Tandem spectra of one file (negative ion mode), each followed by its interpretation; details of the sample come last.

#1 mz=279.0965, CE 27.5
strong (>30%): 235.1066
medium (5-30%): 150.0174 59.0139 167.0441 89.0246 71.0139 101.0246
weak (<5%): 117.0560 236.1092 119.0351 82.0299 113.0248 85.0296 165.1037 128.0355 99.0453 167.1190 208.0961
Mass differences fit CO2 to 235.1066. By mass alone: 101.0246 C4H5O3-, 89.0246 C3H5O3-, 71.0139 C3H3O2-, 59.0139 C2H3O2-.

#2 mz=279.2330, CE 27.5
strong (>30%): 279.2331 [precursor]
weak (<5%): 59.0138 [C2H3O2-] 70.0293 96.9602 71.0137 [C3H3O2-] 261.2222 [C18H29O- loss of H2O]
C18H31O2-; most likely C18H32O2 as [M-H]-. No structure assigned. (p = 0.92).

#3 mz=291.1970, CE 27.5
strong (>30%): 291.1968 [precursor]
medium (5-30%): 71.0503 [C4H7O-] 97.0661 [C6H9O-]
weak (<5%): 219.1392 [C14H19O2- loss of C4H8O] 235.1708 [C15H23O2- loss of C3H4O] 59.0138 [C2H3O2-] 247.2065 [C17H27O- loss of CO2] 181.1238 [C11H17O2-] 273.1867 [C18H25O2- loss of H2O] 207.1389 [C13H19O2- loss of C5H8O] 121.0298 [C7H5O2-] 71.0138 [C3H3O2-] 137.0968 209.0461 133.0660 195.1389 57.0345 111.0818
Likely the lipid FA 18:4;O (C18H28O3, [M-H]-). (p = 0.76).

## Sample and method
Source given for the study: Juncus setchuensis
Instrument: Q Exactive
Project: Reference metabolome of Juncus setchuensis, several tissues, redundant spectra removed
